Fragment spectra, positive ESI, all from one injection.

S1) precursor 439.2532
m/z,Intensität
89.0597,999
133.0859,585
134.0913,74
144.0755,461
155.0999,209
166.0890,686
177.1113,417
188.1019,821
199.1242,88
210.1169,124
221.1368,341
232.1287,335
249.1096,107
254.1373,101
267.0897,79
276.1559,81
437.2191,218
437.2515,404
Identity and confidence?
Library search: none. No confident formula. Fragments with one fitting formula: 133.0859 C6H13O3+, 89.0597 C4H9O2+. Elutes at 3.1 min.

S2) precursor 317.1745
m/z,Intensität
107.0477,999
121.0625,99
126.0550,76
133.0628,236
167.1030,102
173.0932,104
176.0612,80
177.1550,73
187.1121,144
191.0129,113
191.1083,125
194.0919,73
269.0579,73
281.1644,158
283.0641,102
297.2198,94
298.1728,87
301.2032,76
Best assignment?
Tentative composition C19H25O4+. Elutes at 3.0 min.

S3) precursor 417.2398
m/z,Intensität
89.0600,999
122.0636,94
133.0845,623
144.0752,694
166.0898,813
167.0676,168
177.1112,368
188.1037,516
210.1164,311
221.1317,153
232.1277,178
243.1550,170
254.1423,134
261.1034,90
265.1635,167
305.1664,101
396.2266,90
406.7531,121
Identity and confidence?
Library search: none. No confident formula. Fragments with one fitting formula: 89.0600 C4H9O2+. Elutes at 3.1 min.

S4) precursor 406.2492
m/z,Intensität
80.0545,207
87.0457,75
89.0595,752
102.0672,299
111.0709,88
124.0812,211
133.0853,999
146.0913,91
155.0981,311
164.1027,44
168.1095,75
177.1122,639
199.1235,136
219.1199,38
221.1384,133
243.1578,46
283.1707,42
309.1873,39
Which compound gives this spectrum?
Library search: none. No confident formula. Fragments with one fitting formula: 146.0913 C5H12N3O2+, 133.0853 C6H13O3+, 89.0595 C4H9O2+. Elutes at 3.1 min.

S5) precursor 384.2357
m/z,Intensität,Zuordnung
80.0544,186,
89.0589,999,C4H9O2+
102.0667,272,
111.0730,63,
124.0797,350,
133.0848,958,C6H13O3+
146.0914,115,
155.0982,460,
162.1037,49,
168.1041,65,
177.1122,594,C8H17O4+
178.1152,86,
181.0496,46,C9H9O4+
190.1211,44,C12H16NO+
199.1246,282,
221.1382,134,C10H21O5+
265.1614,59,
365.2250,53,
Identity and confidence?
Tentative composition C20H34NO6+. This scan alone may not settle the call. Elutes at 3.1 min.

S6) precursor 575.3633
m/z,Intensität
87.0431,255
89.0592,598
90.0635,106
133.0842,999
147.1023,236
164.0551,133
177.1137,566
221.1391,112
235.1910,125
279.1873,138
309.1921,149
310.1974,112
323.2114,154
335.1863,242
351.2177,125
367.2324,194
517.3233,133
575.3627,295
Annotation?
Tentative composition C26H55O13+. This scan alone may not settle the call. Elutes at 3.1 min.

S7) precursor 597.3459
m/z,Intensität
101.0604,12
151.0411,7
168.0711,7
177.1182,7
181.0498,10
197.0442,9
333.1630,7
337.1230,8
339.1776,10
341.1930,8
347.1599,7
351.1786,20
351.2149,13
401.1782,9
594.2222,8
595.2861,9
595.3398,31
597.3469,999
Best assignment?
Tentative composition C26H54NaO13+. This ion alone may not settle the call. Elutes at 3.0 min.

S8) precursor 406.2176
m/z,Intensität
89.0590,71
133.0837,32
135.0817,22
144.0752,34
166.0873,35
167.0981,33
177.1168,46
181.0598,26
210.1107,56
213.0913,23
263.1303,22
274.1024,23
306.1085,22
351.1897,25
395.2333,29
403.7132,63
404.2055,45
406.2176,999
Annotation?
Tentative composition C20H33NNaO6+. This ion alone may not settle the call. Elutes at 3.1 min.

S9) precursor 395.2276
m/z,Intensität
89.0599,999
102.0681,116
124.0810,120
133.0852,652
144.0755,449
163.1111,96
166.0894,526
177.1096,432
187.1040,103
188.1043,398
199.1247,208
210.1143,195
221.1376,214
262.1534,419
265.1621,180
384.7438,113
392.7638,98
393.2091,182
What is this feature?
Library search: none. No confident formula. Fragments with one fitting formula: 163.1111 C11H15O+, 89.0599 C4H9O2+. Elutes at 3.1 min.

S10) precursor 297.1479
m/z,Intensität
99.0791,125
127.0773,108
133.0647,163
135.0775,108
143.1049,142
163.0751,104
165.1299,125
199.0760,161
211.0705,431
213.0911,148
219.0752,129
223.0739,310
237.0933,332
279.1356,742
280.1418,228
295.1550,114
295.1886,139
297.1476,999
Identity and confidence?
Tentative composition C19H21O3+. Elutes at 3.1 min.

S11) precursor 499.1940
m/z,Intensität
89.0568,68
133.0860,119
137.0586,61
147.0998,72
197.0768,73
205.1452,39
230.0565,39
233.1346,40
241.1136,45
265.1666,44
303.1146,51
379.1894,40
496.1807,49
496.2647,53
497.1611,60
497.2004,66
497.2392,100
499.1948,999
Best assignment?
Tentative composition C25H32NaO9+. This scan alone may not settle the call. Elutes at 3.1 min.

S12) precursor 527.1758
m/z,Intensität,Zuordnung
125.0584,21,
140.0460,21,
153.0543,57,C8H9O3+
154.0603,30,
181.0491,999,C9H9O4+
182.0521,115,
185.0803,223,C9H13O4+
186.0816,26,
199.0597,89,C9H11O5+
325.0907,79,C15H17O8+
343.1012,131,C15H19O9+
344.1051,25,
524.3143,30,
Annotation?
Tentatively COc1cc(C(=O)OCC2OC(Oc3cc(OC)c(OC)c(OC)c3)C(O)C(O)C2O)cc(OC)c1O or a related isomer (C24H30O13, [M+H]+). Class: Tannins. Elutes at 3.1 min.
Candidates for C24H30O13 [M+H]+, with the chance of each: COc1cc(C(=O)OCC2OC(Oc3cc(OC)c(OC)c(OC)c3)C(O)C(O)C2O)cc(OC)c1O: 12%; COc1cc(OC)c(OC2OC(COC(=O)c3cc(OC)c(O)c(OC)c3)C(O)C(O)C2O)c(OC)c1 (in silico): 4%; none of these: 84%

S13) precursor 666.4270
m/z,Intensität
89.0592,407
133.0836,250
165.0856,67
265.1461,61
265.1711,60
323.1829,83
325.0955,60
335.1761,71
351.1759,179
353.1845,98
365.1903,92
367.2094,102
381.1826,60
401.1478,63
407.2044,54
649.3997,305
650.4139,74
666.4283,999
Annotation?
Tentative composition C29H64NO15+. This scan alone may not settle the call. Elutes at 3.0 min.

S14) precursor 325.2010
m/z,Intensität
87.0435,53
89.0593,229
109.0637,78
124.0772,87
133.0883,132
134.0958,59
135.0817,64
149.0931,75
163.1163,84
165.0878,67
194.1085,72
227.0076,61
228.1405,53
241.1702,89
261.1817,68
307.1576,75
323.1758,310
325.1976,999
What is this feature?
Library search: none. No confident formula. Fragments with one fitting formula: 134.0958 C9H12N+, 89.0593 C4H9O2+, 87.0435 C4H7O2+. Elutes at 3.0 min.

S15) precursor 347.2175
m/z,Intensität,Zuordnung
80.0557,146,
89.0600,826,C4H9O2+
102.0678,282,
124.0793,324,
127.0763,106,
133.0855,999,C6H13O3+
145.0580,119,
146.0931,200,
155.0992,559,
177.1143,307,C11H15NO+•
199.1253,87,
242.0803,89,
260.1128,87,C11H18NO6+
276.1681,114,
284.1912,96,
291.1581,111,
293.1785,101,
311.1799,121,
Which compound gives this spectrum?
Tentative composition C16H31N2O6+. Elutes at 3.1 min.
